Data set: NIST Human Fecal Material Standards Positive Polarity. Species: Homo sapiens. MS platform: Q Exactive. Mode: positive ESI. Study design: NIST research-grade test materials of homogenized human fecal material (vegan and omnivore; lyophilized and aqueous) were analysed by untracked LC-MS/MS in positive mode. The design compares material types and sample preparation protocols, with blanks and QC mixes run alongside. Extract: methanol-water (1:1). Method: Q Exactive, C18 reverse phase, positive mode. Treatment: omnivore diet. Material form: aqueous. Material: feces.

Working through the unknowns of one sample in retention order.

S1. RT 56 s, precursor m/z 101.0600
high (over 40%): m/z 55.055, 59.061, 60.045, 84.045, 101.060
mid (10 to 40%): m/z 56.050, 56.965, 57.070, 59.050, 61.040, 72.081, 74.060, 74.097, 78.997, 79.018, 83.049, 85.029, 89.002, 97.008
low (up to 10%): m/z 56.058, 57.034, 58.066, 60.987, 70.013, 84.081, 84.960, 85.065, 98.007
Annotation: Likely formula C5H8O2 ([M+H]+, ion C5H9O2+).

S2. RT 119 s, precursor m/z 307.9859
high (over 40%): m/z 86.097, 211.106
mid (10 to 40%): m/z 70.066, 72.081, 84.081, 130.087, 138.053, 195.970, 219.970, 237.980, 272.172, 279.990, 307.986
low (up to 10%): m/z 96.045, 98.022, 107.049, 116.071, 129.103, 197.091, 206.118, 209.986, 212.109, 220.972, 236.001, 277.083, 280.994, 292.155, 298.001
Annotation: Neutral losses: CO to 279.990. By mass alone: 107.049 C7H7O+, 96.045 C5H6NO+, 86.097 C5H12N+, 84.081 C5H10N+, 72.081 C4H10N+, 70.066 C4H8N+. Possible markers: 86.097 (leucine or isoleucine immonium), 84.081 (lysine or pipecolate immonium), 70.066 (proline immonium).

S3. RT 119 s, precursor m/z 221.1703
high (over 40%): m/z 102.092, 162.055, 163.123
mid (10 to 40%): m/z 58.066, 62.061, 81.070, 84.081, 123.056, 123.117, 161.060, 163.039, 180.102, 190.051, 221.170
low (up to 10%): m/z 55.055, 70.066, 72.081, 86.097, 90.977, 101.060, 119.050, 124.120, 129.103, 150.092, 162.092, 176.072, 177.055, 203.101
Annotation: By mass alone: 102.092 C5H12NO+, 86.097 C5H12N+, 72.081 C4H10N+, 62.061 C2H8NO+, 58.066 C3H8N+.

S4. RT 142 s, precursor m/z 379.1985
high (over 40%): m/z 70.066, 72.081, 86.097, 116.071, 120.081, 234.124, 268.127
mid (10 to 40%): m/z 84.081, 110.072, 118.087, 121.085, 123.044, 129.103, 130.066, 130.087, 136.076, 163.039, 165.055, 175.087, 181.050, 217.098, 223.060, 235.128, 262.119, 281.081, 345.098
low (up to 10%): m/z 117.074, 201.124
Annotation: By mass alone: 136.076 C8H10NO+, 130.087 C6H12NO2+, 130.066 C9H8N+, 129.103 C6H13N2O+, 123.044 C7H7O2+, 120.081 C8H10N+, 118.087 C5H12NO2+, 116.071 C5H10NO2+, 110.072 C5H8N3+, 86.097 C5H12N+, 84.081 C5H10N+, 72.081 C4H10N+, 70.066 C4H8N+. Possible markers: 136.076 (tyrosine immonium), 130.066 (indole methylene), 120.081 (phenylalanine immonium). Ranked ion formulas (unconfirmed): C18H27N4O5+ 0.15.

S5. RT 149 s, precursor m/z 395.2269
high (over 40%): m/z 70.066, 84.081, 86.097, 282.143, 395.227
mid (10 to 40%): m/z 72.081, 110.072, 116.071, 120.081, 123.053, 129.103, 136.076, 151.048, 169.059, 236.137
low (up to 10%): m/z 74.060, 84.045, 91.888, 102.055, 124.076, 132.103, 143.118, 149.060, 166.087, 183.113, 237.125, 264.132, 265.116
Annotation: Tentative composition C17H32N4NaO5+.
Assigned peaks: 70.066 = C4H8N+; 72.081 = C4H10N+; 74.060 = C3H8NO+; 84.045 = C4H6NO+; 84.081 = C5H10N+; 86.097 = C5H12N+; 102.055 = C4H8NO2+; 110.072 = C5H8N3+; 116.071 = C5H10NO2+; 120.081 = C8H10N+; 123.053 = C4H8N2NaO+; 124.076 = C7H10NO+; 129.103 = C6H13N2O+; 132.103 = C6H14NO2+; 136.076 = C8H10NO+; 143.118 = C7H15N2O+; 149.060 = C9H9O2+; 151.048 = C5H8N2NaO2+; 166.087 = C9H12NO2+; 169.059 = C5H10N2NaO3+; 183.113 = C9H15N2O2+; 236.137 = C10H19N3NaO2+ (C7H13NO3 lost); 264.132 = C11H19N3NaO3+ (C6H13NO2 lost); 265.116 = C11H18N2NaO4+ (C6H14N2O lost); 282.143 = C11H21N3NaO4+ (C6H11NO lost); 395.227 = precursor

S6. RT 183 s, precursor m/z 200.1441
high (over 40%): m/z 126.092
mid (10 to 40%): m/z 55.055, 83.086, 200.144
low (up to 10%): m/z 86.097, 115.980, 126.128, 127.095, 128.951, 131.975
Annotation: By mass alone: 55.055 C4H7+.

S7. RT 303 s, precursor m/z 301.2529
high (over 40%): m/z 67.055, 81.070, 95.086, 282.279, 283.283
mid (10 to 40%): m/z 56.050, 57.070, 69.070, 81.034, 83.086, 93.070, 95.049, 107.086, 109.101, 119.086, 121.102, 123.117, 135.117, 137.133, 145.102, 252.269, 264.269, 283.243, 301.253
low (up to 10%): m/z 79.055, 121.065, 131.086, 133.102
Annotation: Ion formula C21H33O+; adduct and structure open.
Assigned peaks: 57.070 = C4H9+; 67.055 = C5H7+; 69.070 = C5H9+; 79.055 = C6H7+; 81.034 = C5H5O+; 81.070 = C6H9+; 83.086 = C6H11+; 93.070 = C7H9+; 95.049 = C6H7O+; 95.086 = C7H11+; 107.086 = C8H11+ (C13H22O lost); 109.101 = C8H13+ (C13H20O lost); 119.086 = C9H11+ (C12H22O lost); 121.065 = C8H9O+ (C13H24 lost); 121.102 = C9H13+ (C12H20O lost); 123.117 = C9H15+ (C12H18O lost); 131.086 = C10H11+ (C11H22O lost); 133.102 = C10H13+ (C11H20O lost); 135.117 = C10H15+ (C11H18O lost); 137.133 = C10H17+ (C11H16O lost); 145.102 = C11H13+ (C10H20O lost); 283.243 = C21H31+ (H2O lost); 301.253 = precursor

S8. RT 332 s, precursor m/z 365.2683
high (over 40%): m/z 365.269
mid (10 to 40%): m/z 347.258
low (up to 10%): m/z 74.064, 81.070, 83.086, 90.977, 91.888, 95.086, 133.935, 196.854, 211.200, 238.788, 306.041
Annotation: Tentative composition C22H37O4+.
